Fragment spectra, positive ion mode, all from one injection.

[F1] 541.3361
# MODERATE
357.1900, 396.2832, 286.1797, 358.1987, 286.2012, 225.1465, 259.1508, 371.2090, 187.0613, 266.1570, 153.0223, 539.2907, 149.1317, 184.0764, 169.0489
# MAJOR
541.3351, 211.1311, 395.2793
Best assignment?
Best ion formula, uncertain: C27H50NaO9+. This scan alone may not settle the call. Estimated probability 0.75. It comes off at 462 s.
Peak assignments: 541.3351 = C27H50NaO9+ (precursor); 395.2793 = C23H39O5+; 358.1987 = C18H30O7+•; 357.1900 = C18H29O7+; 259.1508 = C11H24NaO5+; 225.1465 = C11H22NaO3+; 211.1311 = C10H20NaO3+; 169.0489 = C8H9O4+; 149.1317 = C11H17+
Ranked candidates for C27H50O9 [M+Na]+: CCCCCCCC(COC1OC(C)C(O)C(O)C1O)CC(=O)OC(CCCCCCC)CC(=O)O, p=0.11; CCCCCCCC(CC(=O)OC(CCCCCCC)CC(=O)O)OCC1OC(C)C(O)C(O)C1O, p=0.03; other, p=0.86

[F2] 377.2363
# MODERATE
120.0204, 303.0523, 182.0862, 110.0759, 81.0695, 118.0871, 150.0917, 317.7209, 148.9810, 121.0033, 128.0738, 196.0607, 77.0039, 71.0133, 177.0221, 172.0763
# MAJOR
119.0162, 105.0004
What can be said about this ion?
Likely formula C19H36O5S ([M+H]+, ion C19H37O5S+). Class: Carboxylic acids and derivatives. This scan alone may not settle the call. Estimated probability 0.81. It comes off at 463 s.
Peak assignments: 177.0221 = C6H9O4S+; 119.0162 = C4H7O2S+; 105.0004 = C3H5O2S+; 81.0695 = C6H9+; 71.0133 = C3H3O2+

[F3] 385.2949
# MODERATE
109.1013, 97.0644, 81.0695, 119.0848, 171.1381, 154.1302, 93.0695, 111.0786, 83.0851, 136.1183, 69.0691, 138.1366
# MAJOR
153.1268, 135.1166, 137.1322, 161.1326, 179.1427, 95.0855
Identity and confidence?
Best ion formula, uncertain: C22H41O5+. Estimated probability 0.72. It comes off at 463 s.
Peak assignments: 179.1427 = C12H19O+; 171.1381 = C10H19O2+; 161.1326 = C12H17+; 153.1268 = C10H17O+; 137.1322 = C10H17+; 135.1166 = C10H15+; 119.0848 = C9H11+; 109.1013 = C8H13+; 97.0644 = C6H9O+; 95.0855 = C7H11+; 93.0695 = C7H9+; 83.0851 = C6H11+; 81.0695 = C6H9+; 69.0691 = C5H9+

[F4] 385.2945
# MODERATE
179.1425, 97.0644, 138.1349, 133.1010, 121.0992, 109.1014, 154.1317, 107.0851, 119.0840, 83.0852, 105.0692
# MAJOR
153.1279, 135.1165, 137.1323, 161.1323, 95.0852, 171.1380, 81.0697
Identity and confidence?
Best ion formula, uncertain: C22H41O5+. Estimated probability 0.72. It comes off at 465 s.
Peak assignments: 179.1425 = C12H19O+; 171.1380 = C10H19O2+; 161.1323 = C12H17+; 153.1279 = C10H17O+; 137.1323 = C10H17+; 135.1165 = C10H15+; 133.1010 = C10H13+; 109.1014 = C8H13+; 107.0851 = C8H11+; 105.0692 = C8H9+; 97.0644 = C6H9O+; 95.0852 = C7H11+; 83.0852 = C6H11+; 81.0697 = C6H9+

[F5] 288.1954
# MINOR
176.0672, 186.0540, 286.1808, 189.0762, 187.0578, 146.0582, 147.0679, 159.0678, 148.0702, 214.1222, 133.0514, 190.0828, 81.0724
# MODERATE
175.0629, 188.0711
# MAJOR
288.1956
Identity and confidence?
Composition C18H26NO2+; not identified further. This scan alone may not settle the call. Estimated probability 0.96. It comes off at 465 s.
Peak assignments: 288.1956 = C18H26NO2+ (precursor); 188.0711 = C11H10NO2+; 175.0629 = C10H9NO2+•

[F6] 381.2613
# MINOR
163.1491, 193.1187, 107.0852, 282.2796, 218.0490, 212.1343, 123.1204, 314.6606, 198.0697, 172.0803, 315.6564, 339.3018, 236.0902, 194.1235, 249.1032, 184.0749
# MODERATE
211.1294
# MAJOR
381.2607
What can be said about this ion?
Best ion formula, uncertain: C20H38NaO5+. This scan alone may not settle the call. Estimated probability 0.81. It comes off at 467 s.
Peak assignments: 381.2607 = C20H38NaO5+ (precursor); 211.1294 = C10H20NaO3+; 193.1187 = C10H18NaO2+; 107.0852 = C8H11+

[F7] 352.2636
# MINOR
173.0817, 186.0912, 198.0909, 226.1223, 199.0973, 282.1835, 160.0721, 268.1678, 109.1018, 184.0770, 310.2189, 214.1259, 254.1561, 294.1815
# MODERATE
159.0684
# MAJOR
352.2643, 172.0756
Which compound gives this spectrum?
Tentatively 2-pentadeca-6,9-dienyl-1H-quinolin-4-one, CCCCCC=CCC=CCCCCCc1cc(=O)c2ccccc2[nH]1 or a related isomer (C24H33NO, [M+H]+). Class: Quinolines and derivatives. Estimated probability 0.54. It comes off at 468 s.
Peak assignments: 352.2643 = C24H34NO+ (precursor); 226.1223 = C15H16NO+; 198.0909 = C13H12NO+; 186.0912 = C12H12NO+; 172.0756 = C11H10NO+; 159.0684 = C10H9NO+•; 109.1018 = C8H13+
Ranked candidates for C24H33NO [M+H]+: 2-pentadeca-6,9-dienyl-1H-quinolin-4-one, CCCCCC=CCC=CCCCCCc1cc(=O)c2ccccc2[nH]1, p=0.54; other, p=0.46

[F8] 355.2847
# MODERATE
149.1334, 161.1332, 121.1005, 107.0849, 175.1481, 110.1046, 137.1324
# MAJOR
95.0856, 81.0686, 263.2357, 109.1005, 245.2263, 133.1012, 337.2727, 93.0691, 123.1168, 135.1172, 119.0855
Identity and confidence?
Likely formula C21H38O4 ([M+H]+, ion C21H39O4+). Estimated probability 0.94. It comes off at 474 s.
Peak assignments: 337.2727 = C21H37O3+; 263.2357 = C18H31O+; 245.2263 = C18H29+; 175.1481 = C13H19+; 161.1332 = C12H17+; 137.1324 = C10H17+; 135.1172 = C10H15+; 133.1012 = C10H13+; 123.1168 = C9H15+; 121.1005 = C9H13+; 119.0855 = C9H11+; 109.1005 = C8H13+; 107.0849 = C8H11+; 95.0856 = C7H11+; 93.0691 = C7H9+

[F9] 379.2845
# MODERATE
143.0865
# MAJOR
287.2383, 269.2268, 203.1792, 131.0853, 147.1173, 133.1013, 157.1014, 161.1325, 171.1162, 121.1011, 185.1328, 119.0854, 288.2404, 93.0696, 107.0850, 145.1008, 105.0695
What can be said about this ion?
Composition C23H39O4+; not identified further. Estimated probability 1.00. It comes off at 474 s.
Peak assignments: 269.2268 = C20H29+; 203.1792 = C15H23+; 185.1328 = C14H17+; 171.1162 = C13H15+; 161.1325 = C12H17+; 157.1014 = C12H13+; 147.1173 = C11H15+; 145.1008 = C11H13+; 133.1013 = C10H13+; 131.0853 = C10H11+; 121.1011 = C9H13+; 119.0854 = C9H11+; 107.0850 = C8H11+; 105.0695 = C8H9+; 93.0696 = C7H9+

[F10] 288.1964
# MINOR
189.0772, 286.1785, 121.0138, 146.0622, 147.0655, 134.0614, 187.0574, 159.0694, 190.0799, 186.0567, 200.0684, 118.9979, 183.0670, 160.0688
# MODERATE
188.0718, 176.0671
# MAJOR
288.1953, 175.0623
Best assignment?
Composition C18H26NO2+; not identified further. This scan alone may not settle the call. Estimated probability 0.96. It comes off at 475 s.
Peak assignments: 288.1953 = C18H26NO2+ (precursor); 175.0623 = C10H9NO2+•

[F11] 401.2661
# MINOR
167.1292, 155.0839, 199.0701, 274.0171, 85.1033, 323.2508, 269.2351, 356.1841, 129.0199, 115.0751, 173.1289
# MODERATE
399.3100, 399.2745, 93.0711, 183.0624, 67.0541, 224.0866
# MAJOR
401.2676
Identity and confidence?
Best ion formula, uncertain: C23H38NaO4+. This scan alone may not settle the call. It comes off at 475 s.

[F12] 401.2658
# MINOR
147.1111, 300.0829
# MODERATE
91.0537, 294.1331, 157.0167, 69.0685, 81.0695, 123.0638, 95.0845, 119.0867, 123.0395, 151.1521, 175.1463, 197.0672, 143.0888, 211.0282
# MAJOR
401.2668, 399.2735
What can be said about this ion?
Best ion formula, uncertain: C23H38NaO4+. It comes off at 477 s.

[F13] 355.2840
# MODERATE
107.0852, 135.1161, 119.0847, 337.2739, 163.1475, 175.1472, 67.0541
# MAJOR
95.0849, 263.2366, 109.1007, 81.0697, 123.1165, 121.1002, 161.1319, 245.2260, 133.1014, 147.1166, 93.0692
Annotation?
Likely formula C21H38O4 ([M+H]+, ion C21H39O4+). Estimated probability 0.95. It comes off at 478 s.
Peak assignments: 337.2739 = C21H37O3+; 263.2366 = C18H31O+; 245.2260 = C18H29+; 175.1472 = C13H19+; 163.1475 = C12H19+; 161.1319 = C12H17+; 147.1166 = C11H15+; 135.1161 = C10H15+; 133.1014 = C10H13+; 123.1165 = C9H15+; 121.1002 = C9H13+; 119.0847 = C9H11+; 109.1007 = C8H13+; 107.0852 = C8H11+; 95.0849 = C7H11+; 93.0692 = C7H9+; 81.0697 = C6H9+; 67.0541 = C5H7+

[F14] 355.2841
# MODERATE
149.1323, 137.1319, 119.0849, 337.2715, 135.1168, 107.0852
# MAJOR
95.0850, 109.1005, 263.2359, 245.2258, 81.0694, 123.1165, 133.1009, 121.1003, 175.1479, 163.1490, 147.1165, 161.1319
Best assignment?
Likely formula C21H38O4 ([M+H]+, ion C21H39O4+). Estimated probability 0.96. It comes off at 479 s.
Peak assignments: 263.2359 = C18H31O+; 245.2258 = C18H29+; 175.1479 = C13H19+; 161.1319 = C12H17+; 149.1323 = C11H17+; 147.1165 = C11H15+; 137.1319 = C10H17+; 135.1168 = C10H15+; 133.1009 = C10H13+; 123.1165 = C9H15+; 121.1003 = C9H13+; 119.0849 = C9H11+; 109.1005 = C8H13+; 107.0852 = C8H11+; 95.0850 = C7H11+; 81.0694 = C6H9+

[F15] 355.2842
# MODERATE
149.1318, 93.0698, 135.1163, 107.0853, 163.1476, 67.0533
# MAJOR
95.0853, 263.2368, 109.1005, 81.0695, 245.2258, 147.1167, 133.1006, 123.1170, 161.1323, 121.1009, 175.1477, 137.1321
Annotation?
Likely formula C21H38O4 ([M+H]+, ion C21H39O4+). Estimated probability 0.95. It comes off at 480 s.
Peak assignments: 263.2368 = C18H31O+; 245.2258 = C18H29+; 175.1477 = C13H19+; 163.1476 = C12H19+; 161.1323 = C12H17+; 149.1318 = C11H17+; 147.1167 = C11H15+; 137.1321 = C10H17+; 135.1163 = C10H15+; 133.1006 = C10H13+; 123.1170 = C9H15+; 121.1009 = C9H13+; 109.1005 = C8H13+; 107.0853 = C8H11+; 95.0853 = C7H11+; 93.0698 = C7H9+; 81.0695 = C6H9+; 67.0533 = C5H7+

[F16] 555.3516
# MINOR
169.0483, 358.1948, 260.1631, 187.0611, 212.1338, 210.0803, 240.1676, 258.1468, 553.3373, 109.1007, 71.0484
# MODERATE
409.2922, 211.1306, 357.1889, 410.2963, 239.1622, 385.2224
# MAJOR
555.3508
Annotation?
Tentatively CCCCCCCCCC(CC(=O)O)OC(=O)CC(CCCCCCC)OC1OC(C)C(O)C(O)C1O or a related isomer (C28H52O9, [M+Na]+). Class: Fatty Acyls. Estimated probability 0.52. It comes off at 482 s.
Peak assignments: 555.3508 = C28H52NaO9+ (precursor); 409.2922 = C22H42NaO5+; 385.2224 = C20H33O7+; 239.1622 = C12H24NaO3+; 211.1306 = C10H20NaO3+; 169.0483 = C8H9O4+
Ranked candidates for C28H52O9 [M+Na]+: CCCCCCCCCC(CC(=O)O)OC(=O)CC(CCCCCCC)OC1OC(C)C(O)C(O)C1O, p=0.40; CCCCCCCCCC(CC(=O)OC(CCCCCCC)CC(=O)O)OC1OC(C)C(O)C(O)C1O, p=0.15; other, p=0.45

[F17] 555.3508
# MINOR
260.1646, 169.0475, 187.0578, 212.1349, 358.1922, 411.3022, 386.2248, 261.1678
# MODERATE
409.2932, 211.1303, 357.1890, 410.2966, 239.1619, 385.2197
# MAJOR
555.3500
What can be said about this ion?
Tentatively CCCCCCCCCC(CC(=O)O)OC(=O)CC(CCCCCCC)OC1OC(C)C(O)C(O)C1O or a related isomer (C28H52O9, [M+Na]+). Class: Fatty Acyls. Estimated probability 0.52. It comes off at 484 s.
Peak assignments: 385.2197 = C18H34NaO7+; 239.1619 = C12H24NaO3+; 211.1303 = C10H20NaO3+; 187.0578 = C6H12NaO5+; 169.0475 = C6H10NaO4+
Ranked candidates for C28H52O9 [M+Na]+: CCCCCCCCCC(CC(=O)O)OC(=O)CC(CCCCCCC)OC1OC(C)C(O)C(O)C1O, p=0.40; CCCCCCCCCC(CC(=O)OC(CCCCCCC)CC(=O)O)OC1OC(C)C(O)C(O)C1O, p=0.15; other, p=0.45

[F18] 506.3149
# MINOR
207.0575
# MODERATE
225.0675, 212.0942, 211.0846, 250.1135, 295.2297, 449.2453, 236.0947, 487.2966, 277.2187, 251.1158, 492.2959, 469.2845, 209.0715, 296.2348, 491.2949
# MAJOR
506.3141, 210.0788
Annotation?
No confident formula. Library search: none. It comes off at 489 s.

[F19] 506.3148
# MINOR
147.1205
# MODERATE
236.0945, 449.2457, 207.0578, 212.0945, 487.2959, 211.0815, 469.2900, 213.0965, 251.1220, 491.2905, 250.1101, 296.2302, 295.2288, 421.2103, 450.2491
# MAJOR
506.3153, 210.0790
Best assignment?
No confident formula. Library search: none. It comes off at 491 s.

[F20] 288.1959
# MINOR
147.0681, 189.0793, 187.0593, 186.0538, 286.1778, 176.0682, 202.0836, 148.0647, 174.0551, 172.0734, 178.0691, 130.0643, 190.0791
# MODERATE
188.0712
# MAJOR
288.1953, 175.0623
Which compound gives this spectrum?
Composition C18H26NO2+; not identified further. Class: Quinolines and derivatives. This scan alone may not settle the call. Estimated probability 0.98. It comes off at 492 s.
Peak assignments: 288.1953 = C18H26NO2+ (precursor); 188.0712 = C11H10NO2+; 175.0623 = C10H9NO2+•; 174.0551 = C10H8NO2+; 147.0681 = C9H9NO+•

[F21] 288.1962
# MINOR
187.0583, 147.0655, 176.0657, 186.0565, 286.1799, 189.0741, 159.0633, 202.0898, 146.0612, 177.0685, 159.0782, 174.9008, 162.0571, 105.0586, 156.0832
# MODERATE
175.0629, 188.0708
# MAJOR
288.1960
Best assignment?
Composition C18H26NO2+; not identified further. This scan alone may not settle the call. Estimated probability 0.96. It comes off at 493 s.
Peak assignments: 288.1960 = C18H26NO2+ (precursor); 188.0708 = C11H10NO2+; 175.0629 = C10H9NO2+•

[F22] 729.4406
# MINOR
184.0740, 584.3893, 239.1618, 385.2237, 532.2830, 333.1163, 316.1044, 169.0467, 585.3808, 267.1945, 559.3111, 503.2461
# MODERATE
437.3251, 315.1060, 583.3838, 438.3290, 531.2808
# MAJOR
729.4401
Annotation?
Likely formula C36H66O13 ([M+Na]+, ion C36H66NaO13+). Class: Fatty Acyls. Estimated probability 0.87. It comes off at 494 s.
Peak assignments: 729.4401 = C36H66NaO13+ (precursor); 583.3838 = C32H55O9+; 559.3111 = C28H47O11+; 531.2808 = C26H43O11+; 437.3251 = C26H45O5+; 267.1945 = C16H27O3+; 239.1618 = C12H24NaO3+; 169.0467 = C6H10NaO4+
Ranked candidates for C36H66O13 [M+Na]+: CCCCCCCCCC(CC(=O)O)OC(=O)CC(CCCCCCCCC)OC1OC(C)C(O)C(O)C1OC1OC(C)C(O)C(O)C1O, p=0.48; other, p=0.52

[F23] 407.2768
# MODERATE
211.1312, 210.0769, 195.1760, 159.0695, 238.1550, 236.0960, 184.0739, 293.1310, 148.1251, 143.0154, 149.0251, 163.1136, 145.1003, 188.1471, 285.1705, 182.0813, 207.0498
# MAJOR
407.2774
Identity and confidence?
Low-mass fragments fit 145.1003 C11H13+. No confident formula. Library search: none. It comes off at 494 s.

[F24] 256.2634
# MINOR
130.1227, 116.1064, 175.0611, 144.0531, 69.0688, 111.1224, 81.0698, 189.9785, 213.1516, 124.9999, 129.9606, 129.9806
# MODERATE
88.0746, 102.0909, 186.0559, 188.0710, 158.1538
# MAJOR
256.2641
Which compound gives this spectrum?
Likely formula C16H33NO ([M+H]+, ion C16H34NO+). It comes off at 494 s.

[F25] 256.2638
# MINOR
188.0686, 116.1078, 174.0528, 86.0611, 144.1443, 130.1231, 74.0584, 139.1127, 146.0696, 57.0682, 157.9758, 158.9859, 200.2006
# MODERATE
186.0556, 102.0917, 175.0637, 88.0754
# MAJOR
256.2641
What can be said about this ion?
Composition C16H34NO+; not identified further. This scan alone may not settle the call. It comes off at 495 s.

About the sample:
Organism or sample type: Pseudomonas aeruginosa
Mass spectrometer: impact
Medium: ASMDM artificial sputum medium
Time: 72 h
Porcine gastric mucin % w/v: 1
Setting: static 24-well plate, 37 C
Strain: PAO1
Project: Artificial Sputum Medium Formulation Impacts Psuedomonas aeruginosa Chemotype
Tags: artificial sputum medium, ASM, Biofilm
